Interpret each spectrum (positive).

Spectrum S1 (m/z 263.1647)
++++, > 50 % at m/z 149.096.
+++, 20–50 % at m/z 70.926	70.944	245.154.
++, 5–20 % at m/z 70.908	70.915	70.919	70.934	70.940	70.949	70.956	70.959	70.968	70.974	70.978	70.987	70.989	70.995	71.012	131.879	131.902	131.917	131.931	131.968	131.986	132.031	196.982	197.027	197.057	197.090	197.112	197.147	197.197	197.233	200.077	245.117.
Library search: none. Ranked ion formulas (unconfirmed): C16H23O3+ 0.30. Losses from the precursor: H2O to 245.154. Retention 474 s.

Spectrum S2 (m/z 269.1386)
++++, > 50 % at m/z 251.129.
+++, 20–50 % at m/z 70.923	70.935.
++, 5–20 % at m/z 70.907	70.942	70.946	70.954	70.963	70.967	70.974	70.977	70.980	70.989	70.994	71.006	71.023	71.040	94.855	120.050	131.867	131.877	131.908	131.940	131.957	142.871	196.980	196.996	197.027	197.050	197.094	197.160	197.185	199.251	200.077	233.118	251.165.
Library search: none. No confident formula. Losses from the precursor: H2O to 251.129, 2 H2O to 233.118. Retention 476 s.

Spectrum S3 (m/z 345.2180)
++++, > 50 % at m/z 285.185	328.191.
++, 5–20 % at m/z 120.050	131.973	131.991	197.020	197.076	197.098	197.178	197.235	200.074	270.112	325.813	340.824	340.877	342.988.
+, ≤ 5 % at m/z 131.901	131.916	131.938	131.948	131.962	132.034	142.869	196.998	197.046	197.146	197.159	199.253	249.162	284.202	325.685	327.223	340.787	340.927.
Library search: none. Ranked ion formulas (unconfirmed): C20H29N2O3+ 0.39. Losses from the precursor: NH3 to 328.191. Retention 492 s.

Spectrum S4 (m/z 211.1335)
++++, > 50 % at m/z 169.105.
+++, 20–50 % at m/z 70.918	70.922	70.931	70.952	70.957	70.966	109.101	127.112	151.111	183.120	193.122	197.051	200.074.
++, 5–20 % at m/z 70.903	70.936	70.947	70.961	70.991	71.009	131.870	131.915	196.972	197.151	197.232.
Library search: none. No confident formula. Losses from the precursor: H2O to 193.122, C2H4O2 to 151.111. Retention 494 s.

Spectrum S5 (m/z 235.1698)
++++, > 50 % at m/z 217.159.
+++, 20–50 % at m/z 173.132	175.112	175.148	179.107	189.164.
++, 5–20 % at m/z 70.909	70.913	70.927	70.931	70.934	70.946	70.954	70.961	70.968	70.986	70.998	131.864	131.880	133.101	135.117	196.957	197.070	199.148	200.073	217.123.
Ion formula probably C15H23O2+. Retention 498 s.
Peak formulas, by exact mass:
217.159 C15H21O+ (loss of H2O)
199.148 C15H19+ (loss of 2 H2O)
189.164 C14H21+ (loss of CH2O2)
179.107 C11H15O2+ (loss of C4H8)
175.148 C13H19+ (loss of C2H4O2)
175.112 C12H15O+ (loss of C3H8O)
173.132 C13H17+ (loss of C2H6O2)
135.117 C10H15+ (loss of C5H8O2)
133.101 C10H13+ (loss of C5H10O2)

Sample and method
Source: Homo sapiens
Instrument: LTQ Orbitrap
Sample: method: positive ionization, DDA, LTQ Orbitrap; material: urine; treatment: bilberry (Vaccinium myrtillus) supplement; time: 24 h
Study: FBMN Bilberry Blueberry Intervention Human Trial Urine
